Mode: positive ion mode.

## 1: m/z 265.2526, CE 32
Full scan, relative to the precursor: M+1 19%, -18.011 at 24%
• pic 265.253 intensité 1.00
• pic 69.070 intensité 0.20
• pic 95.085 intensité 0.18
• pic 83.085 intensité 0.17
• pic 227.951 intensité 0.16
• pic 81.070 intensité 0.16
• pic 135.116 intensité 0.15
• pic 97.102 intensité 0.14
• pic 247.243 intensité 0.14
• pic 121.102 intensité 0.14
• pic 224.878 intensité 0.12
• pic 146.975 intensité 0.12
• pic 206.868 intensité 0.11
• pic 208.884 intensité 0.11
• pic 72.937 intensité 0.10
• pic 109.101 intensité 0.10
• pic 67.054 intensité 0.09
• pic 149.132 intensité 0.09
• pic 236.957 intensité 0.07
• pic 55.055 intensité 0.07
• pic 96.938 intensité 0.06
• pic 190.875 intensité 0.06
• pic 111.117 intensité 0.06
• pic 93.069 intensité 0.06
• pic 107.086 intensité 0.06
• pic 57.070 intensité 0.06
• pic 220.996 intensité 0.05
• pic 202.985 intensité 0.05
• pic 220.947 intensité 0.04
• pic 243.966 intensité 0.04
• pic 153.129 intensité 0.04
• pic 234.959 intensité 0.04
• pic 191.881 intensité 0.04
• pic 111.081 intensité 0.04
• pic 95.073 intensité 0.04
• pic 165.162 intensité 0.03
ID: C18H33O+; most likely C18H34O2 as [M+H-H2O]+. No structure assigned. Likely class: Fatty Acyls. Observed at 15.9 min.
Peak assignments: m/z 55.055 C4H7+; m/z 57.070 C4H9+; m/z 67.054 C5H7+; m/z 69.070 C5H9+; m/z 81.070 C6H9+; m/z 83.085 C6H11+; m/z 93.069 C7H9+; m/z 95.085 C7H11+; m/z 97.102 C7H13+; m/z 107.086 C8H11+; m/z 109.101 C8H13+; m/z 111.081 C7H11O+; m/z 111.117 C8H15+; m/z 121.102 C9H13+; m/z 149.132 C11H17+; m/z 247.243 C18H31+ (H2O lost); m/z 265.253 C18H33O+ precursor

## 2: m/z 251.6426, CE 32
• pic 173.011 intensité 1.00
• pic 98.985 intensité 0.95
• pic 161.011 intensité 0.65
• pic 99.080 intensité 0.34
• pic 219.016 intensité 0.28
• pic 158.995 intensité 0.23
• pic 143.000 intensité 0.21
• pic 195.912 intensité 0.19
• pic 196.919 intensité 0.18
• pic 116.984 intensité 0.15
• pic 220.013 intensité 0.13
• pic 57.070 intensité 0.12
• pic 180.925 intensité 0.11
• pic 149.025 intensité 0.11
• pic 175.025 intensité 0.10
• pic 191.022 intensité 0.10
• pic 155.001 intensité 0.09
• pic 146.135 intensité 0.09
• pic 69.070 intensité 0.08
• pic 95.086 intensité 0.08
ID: No confident match or formula. The spectrum may be mixed. Observed at 15.9 min.

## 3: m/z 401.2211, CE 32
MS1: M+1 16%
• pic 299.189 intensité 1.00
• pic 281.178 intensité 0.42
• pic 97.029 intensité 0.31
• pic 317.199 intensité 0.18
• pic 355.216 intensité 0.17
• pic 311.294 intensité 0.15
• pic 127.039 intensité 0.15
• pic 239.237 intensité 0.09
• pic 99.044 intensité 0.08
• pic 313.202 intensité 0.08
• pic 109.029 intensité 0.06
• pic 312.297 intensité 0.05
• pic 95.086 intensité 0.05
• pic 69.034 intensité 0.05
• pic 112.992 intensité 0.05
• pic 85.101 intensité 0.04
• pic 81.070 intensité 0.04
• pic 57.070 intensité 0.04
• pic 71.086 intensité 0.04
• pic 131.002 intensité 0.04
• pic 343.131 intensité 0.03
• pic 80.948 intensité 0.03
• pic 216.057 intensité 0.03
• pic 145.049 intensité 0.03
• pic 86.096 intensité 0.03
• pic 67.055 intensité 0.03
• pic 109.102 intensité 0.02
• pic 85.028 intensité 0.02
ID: Mass differences fit CH2O2 to 355.216. Fragments with one fitting formula: 127.039 C6H7O3+, 109.029 C6H5O2+, 99.044 C5H7O2+, 97.029 C5H5O2+, 95.086 C7H11+. Formula candidates: C18H33N4O4S+ (score 0.26, explains 85%). Observed at 15.9 min.

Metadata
Source: Homo sapiens
Acquired on: Thermo Q Exactive HF-X Orbitrap
Preparation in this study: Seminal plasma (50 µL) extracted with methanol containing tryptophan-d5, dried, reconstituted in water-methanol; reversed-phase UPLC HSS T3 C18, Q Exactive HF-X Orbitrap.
This injection: birth outcome: Not-live birth; material: seminal plasma; clinical group: low semen quality; seminal quality: LSQ
Study: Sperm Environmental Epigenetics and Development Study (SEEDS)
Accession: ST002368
